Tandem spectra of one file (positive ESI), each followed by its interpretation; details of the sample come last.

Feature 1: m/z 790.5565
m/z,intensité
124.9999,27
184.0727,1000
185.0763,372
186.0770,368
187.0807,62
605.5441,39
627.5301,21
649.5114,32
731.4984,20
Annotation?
C42H81NO10P+; most likely C42H80NO10P as [M+H]+. No structure assigned. This scan alone may not settle the call. Eluted at 56.2 min.
Peaks:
m/z 184.0727 C5H15NO4P+

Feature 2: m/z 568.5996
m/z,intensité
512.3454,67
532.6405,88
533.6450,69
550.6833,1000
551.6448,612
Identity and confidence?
The ion is C37H78NO2+. This scan alone may not settle the call. Eluted at 58.2 min.

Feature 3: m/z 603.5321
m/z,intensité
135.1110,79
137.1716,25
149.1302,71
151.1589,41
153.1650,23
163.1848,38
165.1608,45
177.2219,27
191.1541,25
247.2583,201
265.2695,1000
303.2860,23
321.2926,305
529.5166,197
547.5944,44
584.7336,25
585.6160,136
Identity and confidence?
Best ion formula, uncertain: C39H71O4+. Eluted at 57.1 min.

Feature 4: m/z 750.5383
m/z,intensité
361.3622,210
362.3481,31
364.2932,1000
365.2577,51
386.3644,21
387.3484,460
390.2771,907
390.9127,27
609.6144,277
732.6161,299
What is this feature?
The ion is C43H77NO7P+. This scan alone may not settle the call. Eluted at 55.9 min.

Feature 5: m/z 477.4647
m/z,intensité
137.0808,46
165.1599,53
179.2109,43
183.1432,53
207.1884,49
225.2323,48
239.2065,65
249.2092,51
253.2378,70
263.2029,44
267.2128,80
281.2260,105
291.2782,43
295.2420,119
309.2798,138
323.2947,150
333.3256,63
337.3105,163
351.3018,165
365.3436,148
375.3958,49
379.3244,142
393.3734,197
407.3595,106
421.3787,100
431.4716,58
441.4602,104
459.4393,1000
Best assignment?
The ion is C32H61O2+. This scan alone may not settle the call. Some main peaks are unassigned, so the spectrum may be mixed. Eluted at 57.7 min.

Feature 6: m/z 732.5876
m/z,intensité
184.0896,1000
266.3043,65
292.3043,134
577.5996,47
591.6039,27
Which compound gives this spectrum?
Best ion formula, uncertain: C41H83NO7P+. This scan alone may not settle the call. Eluted at 56.7 min.

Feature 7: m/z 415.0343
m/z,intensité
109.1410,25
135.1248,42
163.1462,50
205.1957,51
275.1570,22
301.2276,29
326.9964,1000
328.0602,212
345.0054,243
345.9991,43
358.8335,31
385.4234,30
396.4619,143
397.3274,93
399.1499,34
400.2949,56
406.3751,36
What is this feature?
Reads as inorganic or metal-containing ion. This scan alone may not settle the call. Eluted at 55.8 min.

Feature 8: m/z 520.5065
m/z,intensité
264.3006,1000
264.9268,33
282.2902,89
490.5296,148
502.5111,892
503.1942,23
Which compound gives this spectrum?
The ion is C34H66NO2+. This scan alone may not settle the call. Some main peaks are unassigned, so the spectrum may be mixed. Eluted at 56.4 min.

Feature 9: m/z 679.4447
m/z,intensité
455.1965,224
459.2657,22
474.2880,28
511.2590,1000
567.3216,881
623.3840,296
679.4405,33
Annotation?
C42H64O5P+; most likely C42H63O5P as [M+H]+. No structure assigned. Class: Organic phosphoric acids and derivatives. Eluted at 56.9 min.
Peaks:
m/z 455.1965 C26H32O5P+
m/z 511.2590 C30H40O5P+
m/z 567.3216 C34H48O5P+
m/z 623.3840 C38H56O5P+ (C4H8 lost)
m/z 679.4405 C42H64O5P+ (precursor)

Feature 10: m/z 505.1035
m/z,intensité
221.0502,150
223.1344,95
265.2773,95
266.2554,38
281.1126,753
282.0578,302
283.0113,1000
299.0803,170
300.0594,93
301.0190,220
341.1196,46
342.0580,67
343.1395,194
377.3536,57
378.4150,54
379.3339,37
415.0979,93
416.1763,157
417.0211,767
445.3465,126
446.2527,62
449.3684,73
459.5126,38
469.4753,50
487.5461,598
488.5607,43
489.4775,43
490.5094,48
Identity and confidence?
Reads as siloxane background ion. This scan alone may not settle the call. Eluted at 56.5 min.

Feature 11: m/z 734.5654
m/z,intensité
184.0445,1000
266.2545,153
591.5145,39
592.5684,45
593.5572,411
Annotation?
The ion is C40H81NO8P+. Eluted at 58.0 min.

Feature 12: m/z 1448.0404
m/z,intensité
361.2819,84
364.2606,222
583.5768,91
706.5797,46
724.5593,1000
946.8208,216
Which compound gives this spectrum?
The ion is C82H149N2O14P2+. This ion alone may not settle the call. Some main peaks are unassigned, so the spectrum may be mixed. Eluted at 56.1 min.

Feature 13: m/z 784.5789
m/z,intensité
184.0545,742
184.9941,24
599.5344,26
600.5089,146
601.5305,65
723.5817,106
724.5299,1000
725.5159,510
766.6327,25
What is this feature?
Best ion formula, uncertain: C44H83NO8P+. This scan alone may not settle the call. Eluted at 56.4 min.

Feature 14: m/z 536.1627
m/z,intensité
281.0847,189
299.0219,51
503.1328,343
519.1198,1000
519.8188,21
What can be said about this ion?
Reads as siloxane background ion. This scan alone may not settle the call. Eluted at 56.6 min.

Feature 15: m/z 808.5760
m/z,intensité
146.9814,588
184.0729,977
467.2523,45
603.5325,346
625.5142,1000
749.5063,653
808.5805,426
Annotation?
Best ion formula, uncertain: C44H84NNaO8P+. Eluted at 56.4 min.
Peaks:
m/z 146.9814 C2H5NaO4P+
m/z 467.2523 C23H41NaO6P+
m/z 749.5063 C41H75NaO8P+ (C3H9N lost)
m/z 808.5805 C44H84NNaO8P+ (precursor)

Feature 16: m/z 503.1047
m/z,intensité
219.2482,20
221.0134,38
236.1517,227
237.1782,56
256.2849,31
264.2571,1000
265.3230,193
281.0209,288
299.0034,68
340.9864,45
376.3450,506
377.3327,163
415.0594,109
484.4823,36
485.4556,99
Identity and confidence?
Reads as siloxane background ion. This scan alone may not settle the call. Eluted at 56.8 min.

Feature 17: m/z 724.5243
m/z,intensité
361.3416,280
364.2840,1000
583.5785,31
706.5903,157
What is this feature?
Best ion formula, uncertain: C43H70N3O6+. Eluted at 56.6 min.
Structure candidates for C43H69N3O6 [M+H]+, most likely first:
CC(C)(C)C(CC(=O)CC1(CN2CCOCC2(C)C)CCCCC1)C(=O)N1CC2(CC1C(=O)CC(CC1CCC1)C(=O)C(N)=O)C(C)(C)C21CCC1 0.14
other 0.86
Peaks:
m/z 361.3416 C20H45N2O3+
m/z 364.2840 C22H38NO3+

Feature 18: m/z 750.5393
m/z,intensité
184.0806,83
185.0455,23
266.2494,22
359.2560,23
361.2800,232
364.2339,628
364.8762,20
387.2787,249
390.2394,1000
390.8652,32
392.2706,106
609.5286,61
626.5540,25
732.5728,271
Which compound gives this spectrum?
Best ion formula, uncertain: C43H77NO7P+. Class: Glycerophospholipids. Eluted at 56.9 min.

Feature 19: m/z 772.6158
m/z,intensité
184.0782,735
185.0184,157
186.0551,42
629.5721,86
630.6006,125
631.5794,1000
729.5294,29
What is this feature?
Likely the lipid PC O-36:2 (C44H86NO7P, [M+H]+). Eluted at 57.9 min.

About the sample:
Sample origin: Homo sapiens
Instrument: LTQ Orbitrap Velos
Preparation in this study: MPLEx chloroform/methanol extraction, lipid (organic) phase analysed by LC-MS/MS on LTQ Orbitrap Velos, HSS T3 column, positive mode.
Sample: method: lipidomics, positive mode, HSS T3 column, LTQ Orbitrap Velos; material: primary human microvascular endothelial cells; treatment: icMERS-CoV infection; extract: MPLEx chloroform phase (lipids); time: 12 h
Data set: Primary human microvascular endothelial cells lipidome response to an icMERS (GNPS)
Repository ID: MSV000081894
